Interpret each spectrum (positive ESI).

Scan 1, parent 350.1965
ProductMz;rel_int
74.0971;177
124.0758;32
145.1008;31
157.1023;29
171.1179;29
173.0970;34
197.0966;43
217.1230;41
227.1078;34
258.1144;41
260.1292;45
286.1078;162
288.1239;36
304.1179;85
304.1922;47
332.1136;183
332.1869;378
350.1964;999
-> Tentative composition C19H28NO5+. Confidence 0.60. It comes off at 2.7 min.
Fragment ions: m/z 74.0971 C4H12N+; m/z 124.0758 C7H10NO+; m/z 145.1008 C11H13+; m/z 157.1023 C12H13+; m/z 171.1179 C13H15+; m/z 173.0970 C12H13O+; m/z 217.1230 C14H17O2+; m/z 260.1292 C15H18NO3+; m/z 288.1239 C16H18NO4+; m/z 304.1922 C18H26NO3+; m/z 332.1869 C19H26NO4+; m/z 350.1964 C19H28NO5+ (precursor)

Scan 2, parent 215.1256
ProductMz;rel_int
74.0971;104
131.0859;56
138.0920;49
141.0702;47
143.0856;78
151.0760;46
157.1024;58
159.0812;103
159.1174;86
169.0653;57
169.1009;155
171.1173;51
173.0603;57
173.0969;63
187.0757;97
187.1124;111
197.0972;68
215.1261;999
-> The ion is C9H20NaO4+. This ion alone may not settle the call. It comes off at 2.7 min.

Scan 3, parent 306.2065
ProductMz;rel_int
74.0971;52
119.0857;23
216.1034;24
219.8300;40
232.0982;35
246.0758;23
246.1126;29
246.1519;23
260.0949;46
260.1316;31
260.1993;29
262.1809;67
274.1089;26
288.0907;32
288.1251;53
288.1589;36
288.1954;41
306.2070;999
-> Likely formula C18H27NO3 ([M+H]+, ion C18H28NO3+). It comes off at 2.7 min.

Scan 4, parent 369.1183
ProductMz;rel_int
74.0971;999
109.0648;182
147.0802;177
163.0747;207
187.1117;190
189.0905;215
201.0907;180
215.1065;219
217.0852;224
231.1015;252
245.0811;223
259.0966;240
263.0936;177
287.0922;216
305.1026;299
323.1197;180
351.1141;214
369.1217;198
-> Likely formula C17H20O9 ([M+H]+, ion C17H21O9+). Confidence 0.85. It comes off at 2.7 min.
Fragment ions: m/z 109.0648 C7H9O+; m/z 147.0802 C10H11O+; m/z 187.1117 C13H15O+; m/z 201.0907 C13H13O2+; m/z 215.1065 C14H15O2+; m/z 231.1015 C14H15O3+; m/z 245.0811 C14H13O4+; m/z 259.0966 C15H15O4+; m/z 287.0922 C16H15O5+; m/z 305.1026 C16H17O6+; m/z 369.1217 C17H21O9+ (precursor)

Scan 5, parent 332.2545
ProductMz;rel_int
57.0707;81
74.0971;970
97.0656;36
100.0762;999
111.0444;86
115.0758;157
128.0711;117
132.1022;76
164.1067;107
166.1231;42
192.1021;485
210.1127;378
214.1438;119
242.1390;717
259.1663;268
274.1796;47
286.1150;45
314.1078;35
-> By mass alone: 132.1022 C6H14NO2+, 128.0711 C6H10NO2+, 115.0758 C6H11O2+, 111.0444 C6H7O2+, 100.0762 C5H10NO+, 74.0971 C4H12N+. Candidate ion formulas, none certain: C16H34N3O4+ (score 0.18, explains 53%). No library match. It comes off at 2.7 min.

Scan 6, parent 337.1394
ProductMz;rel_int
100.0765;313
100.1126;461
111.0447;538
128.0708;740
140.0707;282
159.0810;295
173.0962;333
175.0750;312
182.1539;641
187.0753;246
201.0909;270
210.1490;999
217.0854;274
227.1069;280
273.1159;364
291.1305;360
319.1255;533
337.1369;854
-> By mass alone: 173.0962 C12H13O+, 140.0707 C7H10NO2+, 128.0708 C6H10NO2+, 111.0447 C6H7O2+, 100.1126 C6H14N+. No formula scored well. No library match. It comes off at 2.7 min.

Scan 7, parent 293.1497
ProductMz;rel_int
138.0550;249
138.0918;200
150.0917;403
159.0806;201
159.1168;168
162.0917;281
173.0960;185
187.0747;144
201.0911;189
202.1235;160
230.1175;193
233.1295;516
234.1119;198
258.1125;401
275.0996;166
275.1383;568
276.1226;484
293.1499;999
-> The ion is C15H21N2O4+. Confidence 0.98. It comes off at 2.7 min.
Fragment ions: m/z 138.0550 C7H8NO2+; m/z 138.0918 C8H12NO+; m/z 150.0917 C9H12NO+; m/z 159.0806 C11H11O+; m/z 159.1168 C12H15+; m/z 162.0917 C10H12NO+; m/z 173.0960 C12H13O+; m/z 201.0911 C13H13O2+; m/z 202.1235 C13H16NO+; m/z 230.1175 C14H16NO2+; m/z 233.1295 C13H17N2O2+; m/z 258.1125 C15H16NO3+; m/z 293.1499 C15H21N2O4+ (precursor)
Ranked candidates for C15H20N2O4 [M+H]+: Bripiodionen, CC(C)C1OC(=C2C(=O)C(CC(N)=O)N=C2O)C=CC1C, p=0.11; Epiderstatin, CC1CC(C)C(O)=NC1=CC(=O)CC1CC(=O)N=C(O)C1, p=0.11; something else, p=0.78

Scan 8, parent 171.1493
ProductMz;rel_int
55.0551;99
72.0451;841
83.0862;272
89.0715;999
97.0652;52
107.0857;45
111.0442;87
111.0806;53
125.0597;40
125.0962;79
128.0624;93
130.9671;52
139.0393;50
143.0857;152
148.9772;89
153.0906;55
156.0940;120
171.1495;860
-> Tentatively 3-Cyclohexyl-1,1-dimethylurea, CN(C)C(=O)NC1CCCCC1 (C9H18N2O, [M+H]+). Confidence 0.63. It comes off at 2.7 min.
Fragment ions: m/z 55.0551 C4H7+; m/z 72.0451 C3H6NO+; m/z 83.0862 C6H11+; m/z 89.0715 C3H9N2O+; m/z 97.0652 C6H9O+; m/z 107.0857 C8H11+; m/z 111.0806 C7H11O+; m/z 125.0962 C8H13O+; m/z 171.1495 C9H19N2O+ (precursor)
Ranked candidates for C9H18N2O [M+H]+: 3-Cyclohexyl-1,1-dimethylurea, CN(C)C(=O)NC1CCCCC1, p=0.63; something else, p=0.37

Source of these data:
Source given for the study: environmental samples
Instrument: Q Exactive HF
Preparation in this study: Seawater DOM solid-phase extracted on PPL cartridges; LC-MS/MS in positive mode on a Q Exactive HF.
Sample metadata: material: seawater dissolved organic matter; setting: incubation experiment E3; method: LC-MS/MS positive mode, Q Exactive HF; extract: PPL solid-phase extraction
Project: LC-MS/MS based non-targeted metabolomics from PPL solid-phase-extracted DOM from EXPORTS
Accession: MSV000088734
